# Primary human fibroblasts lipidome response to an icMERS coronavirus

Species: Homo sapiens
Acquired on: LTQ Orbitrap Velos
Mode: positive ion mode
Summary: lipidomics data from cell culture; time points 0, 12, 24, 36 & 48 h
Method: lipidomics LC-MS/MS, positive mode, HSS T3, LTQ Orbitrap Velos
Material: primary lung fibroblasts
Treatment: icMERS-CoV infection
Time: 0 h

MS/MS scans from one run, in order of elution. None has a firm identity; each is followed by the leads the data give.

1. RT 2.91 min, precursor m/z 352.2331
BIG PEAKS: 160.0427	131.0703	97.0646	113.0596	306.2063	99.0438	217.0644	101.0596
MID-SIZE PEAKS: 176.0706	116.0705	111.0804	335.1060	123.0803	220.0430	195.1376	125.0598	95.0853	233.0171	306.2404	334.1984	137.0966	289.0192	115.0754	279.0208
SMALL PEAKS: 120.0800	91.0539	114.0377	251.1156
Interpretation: Small ions: 131.0703 C6H11O3+, 125.0598 C7H9O2+, 123.0803 C8H11O+, 116.0705 C5H10NO2+, 115.0754 C6H11O2+, 113.0596 C6H9O2+, 111.0804 C7H11O+, 101.0596 C5H9O2+, 99.0438 C5H7O2+, 97.0646 C6H9O+, 95.0853 C7H11+.

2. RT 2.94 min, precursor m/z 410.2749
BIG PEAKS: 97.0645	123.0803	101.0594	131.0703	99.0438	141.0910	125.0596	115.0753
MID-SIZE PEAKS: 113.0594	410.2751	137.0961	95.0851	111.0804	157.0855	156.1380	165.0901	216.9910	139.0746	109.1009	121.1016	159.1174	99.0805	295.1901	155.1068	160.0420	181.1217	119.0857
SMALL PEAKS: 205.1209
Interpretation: Likely formula C19H36O8 ([M+NH4]+, ion C19H40NO8+).
Annotated peaks: 410.2751: C19H40NO8+ (precursor); 295.1901: C17H27O4+; 181.1217: C11H17O2+; 165.0901: C10H13O2+; 159.1174: C12H15+; 157.0855: C8H13O3+; 156.1380: C9H18NO+; 155.1068: C9H15O2+; 141.0910: C8H13O2+; 139.0746: C8H11O2+; 137.0961: C9H13O+; 131.0703: C6H11O3+; 125.0596: C7H9O2+; 123.0803: C8H11O+; 121.1016: C9H13+; 119.0857: C9H11+; 115.0753: C6H11O2+; 113.0594: C6H9O2+; 111.0804: C7H11O+; 109.1009: C8H13+; 101.0594: C5H9O2+; 99.0805: C6H11O+; 99.0438: C5H7O2+; 97.0645: C6H9O+; 95.0851: C7H11+

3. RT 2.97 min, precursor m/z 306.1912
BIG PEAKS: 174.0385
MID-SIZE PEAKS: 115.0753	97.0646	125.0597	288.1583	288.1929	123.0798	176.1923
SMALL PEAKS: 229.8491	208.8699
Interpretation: Small ions: 115.0753 C6H11O2+, 97.0646 C6H9O+.

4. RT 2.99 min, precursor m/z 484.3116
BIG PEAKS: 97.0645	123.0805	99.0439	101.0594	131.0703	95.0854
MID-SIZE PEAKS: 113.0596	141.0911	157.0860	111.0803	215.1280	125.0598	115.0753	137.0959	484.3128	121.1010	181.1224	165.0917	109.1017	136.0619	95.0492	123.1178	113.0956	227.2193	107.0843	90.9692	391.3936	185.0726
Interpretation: Likely formula C22H42O10 ([M+NH4]+, ion C22H46NO10+).
Annotated peaks: 484.3128: C22H46NO10+ (precursor); 215.1280: C11H19O4+; 181.1224: C11H17O2+; 165.0917: C10H13O2+; 157.0860: C8H13O3+; 141.0911: C8H13O2+; 137.0959: C9H13O+; 131.0703: C6H11O3+; 125.0598: C7H9O2+; 123.0805: C8H11O+; 121.1010: C9H13+; 115.0753: C6H11O2+; 113.0956: C7H13O+; 113.0596: C6H9O2+; 111.0803: C7H11O+; 109.1017: C8H13+; 101.0594: C5H9O2+; 99.0439: C5H7O2+; 97.0645: C6H9O+; 95.0854: C7H11+; 95.0492: C6H7O+

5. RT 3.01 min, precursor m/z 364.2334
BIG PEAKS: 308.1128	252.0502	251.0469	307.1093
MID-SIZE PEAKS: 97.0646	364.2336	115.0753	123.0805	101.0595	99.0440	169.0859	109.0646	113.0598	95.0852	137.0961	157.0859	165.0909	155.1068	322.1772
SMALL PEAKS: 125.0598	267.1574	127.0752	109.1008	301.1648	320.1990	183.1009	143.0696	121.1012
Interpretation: Ion formula probably C17H34NO7+. Some main peaks are unassigned, so the spectrum may be mixed.

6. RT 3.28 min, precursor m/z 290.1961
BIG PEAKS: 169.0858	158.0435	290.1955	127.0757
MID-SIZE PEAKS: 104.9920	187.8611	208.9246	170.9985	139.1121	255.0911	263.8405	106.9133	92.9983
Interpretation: Ion formula probably C14H28NO5+. A better scan would help confirm this.

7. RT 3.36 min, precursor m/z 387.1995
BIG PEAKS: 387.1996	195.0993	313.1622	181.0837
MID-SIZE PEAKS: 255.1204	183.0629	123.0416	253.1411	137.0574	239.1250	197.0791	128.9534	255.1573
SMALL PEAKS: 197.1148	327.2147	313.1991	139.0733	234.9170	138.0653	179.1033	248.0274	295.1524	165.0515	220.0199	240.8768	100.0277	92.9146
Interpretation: Likely formula C17H32O8 ([M+Na]+, ion C17H32NaO8+).
Annotated peaks: 387.1996: C17H32NaO8+ (precursor); 313.1991: C15H30NaO5+; 313.1622: C14H26NaO6+; 255.1573: C12H24NaO4+; 255.1204: C11H20NaO5+; 253.1411: C12H22NaO4+; 239.1250: C11H20NaO4+; 197.1148: C9H18NaO3+; 197.0791: C8H14NaO4+; 195.0993: C9H16NaO3+; 183.0629: C7H12NaO4+; 181.0837: C8H14NaO3+; 179.1033: C9H16NaO2+; 139.0733: C6H12NaO2+; 137.0574: C6H10NaO2+; 123.0416: C5H8NaO2+

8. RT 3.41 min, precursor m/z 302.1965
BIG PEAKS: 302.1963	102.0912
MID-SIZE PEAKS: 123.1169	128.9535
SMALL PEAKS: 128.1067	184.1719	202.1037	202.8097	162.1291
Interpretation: Tentatively CC1(C)CC(OC(=O)CCC(=O)O)CC(C)(C)N1CCO (C15H27NO5, [M+H]+).
Candidates for C15H27NO5 [M+H]+, with the chance of each: CC1(C)CC(OC(=O)CCC(=O)O)CC(C)(C)N1CCO, p=0.62; CC1(C)CC(O)CC(C)(C)N1CCOC(=O)CCC(=O)O, p=0.05; CCON1C(C)(C)CC(OC(=O)CCC(=O)O)CC1(C)C, p=0.04; CC(O)N1C(C)(C)CC(OC(=O)CCC(=O)O)CC1(C)C, p=0.03; not listed, p=0.26
Annotated peaks: 302.1963: C15H28NO5+ (precursor); 128.1067: C7H14NO+; 123.1169: C9H15+; 102.0912: C5H12NO+

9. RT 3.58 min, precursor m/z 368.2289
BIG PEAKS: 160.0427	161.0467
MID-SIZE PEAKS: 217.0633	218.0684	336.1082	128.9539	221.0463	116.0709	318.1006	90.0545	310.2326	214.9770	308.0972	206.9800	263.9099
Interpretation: Small ions: 116.0709 C5H10NO2+, 90.0545 C3H8NO2+.

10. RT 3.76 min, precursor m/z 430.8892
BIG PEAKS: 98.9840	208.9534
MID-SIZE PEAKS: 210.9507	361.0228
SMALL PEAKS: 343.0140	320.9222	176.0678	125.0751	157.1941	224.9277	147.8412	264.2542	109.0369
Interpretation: Likely inorganic or metal-containing ion.

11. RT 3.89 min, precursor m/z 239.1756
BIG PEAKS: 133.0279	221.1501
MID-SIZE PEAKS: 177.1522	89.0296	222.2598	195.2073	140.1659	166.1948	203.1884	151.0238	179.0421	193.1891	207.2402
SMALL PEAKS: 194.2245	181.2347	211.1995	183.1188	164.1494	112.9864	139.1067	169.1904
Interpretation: Ion formula probably C13H23N2O2+. A better scan would help confirm this. Some main peaks are unassigned, so the spectrum may be mixed.

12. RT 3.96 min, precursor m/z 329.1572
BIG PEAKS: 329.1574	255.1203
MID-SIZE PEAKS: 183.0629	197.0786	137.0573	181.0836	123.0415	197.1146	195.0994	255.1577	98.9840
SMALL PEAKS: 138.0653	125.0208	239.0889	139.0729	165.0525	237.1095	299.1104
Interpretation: Tentative formulas, best first: C14H26NaO7+, score 0.16. Mass differences fit C2H2O3 to 255.1577, C5H8O4 to 197.1146.

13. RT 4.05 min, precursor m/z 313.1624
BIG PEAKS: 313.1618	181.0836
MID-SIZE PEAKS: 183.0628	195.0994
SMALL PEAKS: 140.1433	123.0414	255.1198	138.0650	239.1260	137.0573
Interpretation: Likely formula C14H26O6 ([M+Na]+, ion C14H26NaO6+).
Annotated peaks: 313.1618: C14H26NaO6+ (precursor); 255.1198: C11H20NaO5+; 239.1260: C11H20NaO4+; 195.0994: C9H16NaO3+; 183.0628: C7H12NaO4+; 181.0836: C8H14NaO3+; 123.0414: C5H8NaO2+

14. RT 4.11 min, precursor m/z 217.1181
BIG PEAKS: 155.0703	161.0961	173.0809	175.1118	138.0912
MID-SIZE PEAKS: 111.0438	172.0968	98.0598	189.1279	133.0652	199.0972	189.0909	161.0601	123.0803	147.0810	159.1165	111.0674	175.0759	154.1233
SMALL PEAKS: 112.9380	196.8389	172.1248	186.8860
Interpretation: Mass differences fit CH3NO to 172.0968. Small ions: 173.0809 C8H13O4+, 172.0968 C8H14NO3+, 155.0703 C8H11O3+, 138.0912 C8H12NO+, 123.0803 C8H11O+, 111.0438 C6H7O2+, 98.0598 C5H8NO+.

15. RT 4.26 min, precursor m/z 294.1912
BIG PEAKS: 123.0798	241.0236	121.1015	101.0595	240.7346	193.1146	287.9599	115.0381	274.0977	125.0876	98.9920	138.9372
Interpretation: Ion formula probably C13H28NO6+. This spectrum alone may not be enough to confirm it.
